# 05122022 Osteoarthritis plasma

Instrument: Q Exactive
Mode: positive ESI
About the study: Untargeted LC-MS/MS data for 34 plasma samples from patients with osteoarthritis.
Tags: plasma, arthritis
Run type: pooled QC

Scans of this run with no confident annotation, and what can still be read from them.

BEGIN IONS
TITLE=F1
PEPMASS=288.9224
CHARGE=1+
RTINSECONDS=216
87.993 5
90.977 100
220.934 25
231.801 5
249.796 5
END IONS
Likely inorganic or metal-containing ion. Estimated probability 0.65.

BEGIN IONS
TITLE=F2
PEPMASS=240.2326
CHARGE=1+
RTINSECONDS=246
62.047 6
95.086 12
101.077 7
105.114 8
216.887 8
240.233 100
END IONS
Tentative composition C15H30NO+.

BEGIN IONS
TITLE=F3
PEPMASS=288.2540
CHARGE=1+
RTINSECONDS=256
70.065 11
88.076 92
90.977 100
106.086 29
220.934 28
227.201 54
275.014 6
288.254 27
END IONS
[M+H]+ of C16H33NO3: Lauryl diethanolamide, CCCCCCCCCCCC(=O)N(CCO)CCO, or an isomer much like it. Estimated probability 0.94.
Annotated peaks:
- m/z 288.254 C16H34NO3+ (precursor)
- m/z 227.201 C14H27O2+ loss of C2H7NO
- m/z 106.086 C4H12NO2+
- m/z 88.076 C4H10NO+
- m/z 70.065 C4H8N+
Possible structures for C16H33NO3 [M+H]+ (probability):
- 94% Lauryl diethanolamide, CCCCCCCCCCCC(=O)N(CCO)CCO
- 6% other

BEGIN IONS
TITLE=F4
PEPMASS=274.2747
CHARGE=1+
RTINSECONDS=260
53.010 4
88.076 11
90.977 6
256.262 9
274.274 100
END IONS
C16H36NO2+; most likely C16H35NO2 as [M+H]+. No structure assigned. Estimated probability 0.90.
Annotated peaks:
- m/z 274.274 C16H36NO2+ (precursor)
- m/z 256.262 C16H34NO+ loss of H2O
- m/z 88.076 C4H10NO+
Possible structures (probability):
- 48% Lauryldiethanolamine, CCCCCCCCCCCCN(CCO)CCO as [M+H]+
- 6% Palmitic acid, CCCCCCCCCCCCCCCC(=O)O as [M+NH4]+
- 46% other

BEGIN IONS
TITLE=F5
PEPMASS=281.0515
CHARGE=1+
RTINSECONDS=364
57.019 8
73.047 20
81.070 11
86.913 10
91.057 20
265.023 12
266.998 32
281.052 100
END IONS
Likely siloxane background ion. Estimated probability 0.95.

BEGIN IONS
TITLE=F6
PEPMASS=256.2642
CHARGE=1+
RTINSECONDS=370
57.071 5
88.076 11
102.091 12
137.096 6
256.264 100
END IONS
[M+H]+ of C16H33NO; a weak lead is Palmitamide, CCCCCCCCCCCCCCCC(N)=O or something close to it. Estimated probability 0.52.
Annotated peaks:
- m/z 256.264 C16H34NO+ (precursor)
- m/z 102.091 C5H12NO+
- m/z 88.076 C4H10NO+
- m/z 57.071 C4H9+
Possible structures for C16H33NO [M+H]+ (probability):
- 41% Palmitamide, CCCCCCCCCCCCCCCC(N)=O
- 24% 4-Dodecylmorpholine, CCCCCCCCCCCCN1CCOCC1
- 35% other
